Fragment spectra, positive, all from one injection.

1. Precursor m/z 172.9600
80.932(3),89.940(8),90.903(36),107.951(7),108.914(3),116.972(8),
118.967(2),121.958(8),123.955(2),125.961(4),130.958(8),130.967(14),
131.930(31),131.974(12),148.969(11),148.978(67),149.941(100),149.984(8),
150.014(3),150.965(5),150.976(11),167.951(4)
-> Reads as inorganic or metal-containing ion. It comes off at 612 s.

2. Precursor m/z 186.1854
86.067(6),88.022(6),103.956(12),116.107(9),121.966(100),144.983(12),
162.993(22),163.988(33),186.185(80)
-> Composition C11H24NO+; not identified further. Some main peaks are unassigned, so the spectrum may be mixed. It comes off at 629 s.

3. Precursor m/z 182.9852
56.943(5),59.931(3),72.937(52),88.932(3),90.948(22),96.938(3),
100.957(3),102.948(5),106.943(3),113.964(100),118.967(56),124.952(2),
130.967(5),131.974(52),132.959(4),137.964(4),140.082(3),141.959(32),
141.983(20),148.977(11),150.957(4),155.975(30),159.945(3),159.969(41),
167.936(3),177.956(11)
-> Reads as inorganic or metal-containing ion. It comes off at 632 s.

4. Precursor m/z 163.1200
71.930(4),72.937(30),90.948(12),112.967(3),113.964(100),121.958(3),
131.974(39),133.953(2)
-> Reads as inorganic or metal-containing ion. It comes off at 613 s.

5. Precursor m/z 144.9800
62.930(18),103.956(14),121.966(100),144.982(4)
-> Reads as inorganic or metal-containing ion. This scan alone may not settle the call. It comes off at 614 s.

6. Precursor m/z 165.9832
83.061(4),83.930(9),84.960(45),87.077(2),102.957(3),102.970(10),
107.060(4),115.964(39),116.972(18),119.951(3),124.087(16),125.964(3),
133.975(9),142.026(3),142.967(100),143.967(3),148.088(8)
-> Reads as inorganic or metal-containing ion. It comes off at 608 s.

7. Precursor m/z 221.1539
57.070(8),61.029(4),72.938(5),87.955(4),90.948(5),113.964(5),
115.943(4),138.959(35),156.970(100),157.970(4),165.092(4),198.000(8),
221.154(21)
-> Best ion formula, uncertain: C14H21O2+. This spectrum alone may not be enough to confirm it. Some main peaks are unassigned, so the spectrum may be mixed. It comes off at 632 s.

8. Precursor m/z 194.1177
58.066(18) (C3H8N+),70.942(1),107.049(3) (C7H7O+ (loss of C4H9NO)),111.969(9),112.967(4),129.979(6),
130.967(4),135.044(59) (C8H7O2+ (loss of C3H9N)),148.977(5),194.118(100) (precursor)
-> Likely formula C11H16NO2 ([M]+, ion C11H16NO2+). It comes off at 617 s.
Ranked candidates for C11H16NO2 [M]+: (4-carboxyphenyl)methyl-trimethylazanium, C[N+](C)(C)Cc1ccc(C(=O)O)cc1 (0.32) | not listed (0.68)

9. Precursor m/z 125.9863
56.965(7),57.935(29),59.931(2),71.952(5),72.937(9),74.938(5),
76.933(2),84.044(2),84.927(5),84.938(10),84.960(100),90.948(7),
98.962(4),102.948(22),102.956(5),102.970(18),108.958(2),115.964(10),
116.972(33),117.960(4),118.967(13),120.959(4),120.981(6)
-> Reads as inorganic or metal-containing ion. It comes off at 613 s.

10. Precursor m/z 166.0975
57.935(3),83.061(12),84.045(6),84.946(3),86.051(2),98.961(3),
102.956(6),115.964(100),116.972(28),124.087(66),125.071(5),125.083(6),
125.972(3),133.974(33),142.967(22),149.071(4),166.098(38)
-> Composition C8H12N3O+; not identified further. This scan alone may not settle the call. Some main peaks are unassigned, so the spectrum may be mixed. It comes off at 640 s.

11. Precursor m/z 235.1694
57.070(20) (C4H9+),81.070(1) (C6H9+),86.053(1),179.106(25) (C11H15O2+ (loss of C4H8)),193.930(1),235.169(100) (precursor)
-> Tentatively 3,5-Ditert-butyl-4-hydroxybenzaldehyde, CC(C)(C)c1cc(C=O)cc(C(C)(C)C)c1O or a related isomer (C15H22O2, [M+H]+). It comes off at 633 s.
Ranked candidates for C15H22O2 [M+H]+: 3,5-Ditert-butyl-4-hydroxybenzaldehyde, CC(C)(C)c1cc(C=O)cc(C(C)(C)C)c1O (0.44) | 3,5-Di-tert-butylsalicylaldehyde, CC(C)(C)c1cc(C=O)c(O)c(C(C)(C)C)c1 (0.06) | not listed (0.50)

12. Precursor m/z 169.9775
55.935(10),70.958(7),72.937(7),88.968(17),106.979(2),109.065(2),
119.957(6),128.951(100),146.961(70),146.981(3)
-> Reads as inorganic or metal-containing ion. It comes off at 611 s.

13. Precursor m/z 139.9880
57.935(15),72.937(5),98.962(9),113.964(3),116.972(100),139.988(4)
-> Reads as inorganic or metal-containing ion. It comes off at 640 s.

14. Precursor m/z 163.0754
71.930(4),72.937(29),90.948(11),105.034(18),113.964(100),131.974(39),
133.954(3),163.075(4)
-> Composition C10H11O2+; not identified further. Some main peaks are unassigned, so the spectrum may be mixed. It comes off at 636 s.

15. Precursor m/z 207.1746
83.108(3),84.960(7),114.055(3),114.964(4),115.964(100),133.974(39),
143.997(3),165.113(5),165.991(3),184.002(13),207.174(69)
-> Best ion formula, uncertain: C14H23O+. This spectrum alone may not be enough to confirm it. Some main peaks are unassigned, so the spectrum may be mixed. It comes off at 611 s.

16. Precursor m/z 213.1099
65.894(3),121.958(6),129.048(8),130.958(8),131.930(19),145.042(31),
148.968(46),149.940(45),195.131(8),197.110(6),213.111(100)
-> Reads as inorganic or metal-containing ion. This scan alone may not settle the call. It comes off at 615 s.

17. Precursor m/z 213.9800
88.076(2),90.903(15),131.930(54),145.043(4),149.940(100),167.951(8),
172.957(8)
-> Reads as inorganic or metal-containing ion. It comes off at 638 s.

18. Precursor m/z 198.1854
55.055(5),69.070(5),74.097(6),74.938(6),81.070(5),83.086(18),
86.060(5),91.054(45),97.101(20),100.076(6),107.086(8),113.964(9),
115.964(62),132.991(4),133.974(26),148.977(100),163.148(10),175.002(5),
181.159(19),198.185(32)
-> Composition C12H24NO+; not identified further. Some main peaks are unassigned, so the spectrum may be mixed. It comes off at 613 s.

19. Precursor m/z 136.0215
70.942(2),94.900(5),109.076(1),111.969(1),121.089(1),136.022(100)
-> Reads as inorganic or metal-containing ion. This scan alone may not settle the call. It comes off at 637 s.

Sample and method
Acquired on: Q Exactive
Sample: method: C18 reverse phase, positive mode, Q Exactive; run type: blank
Project: ONR Primary - Stool
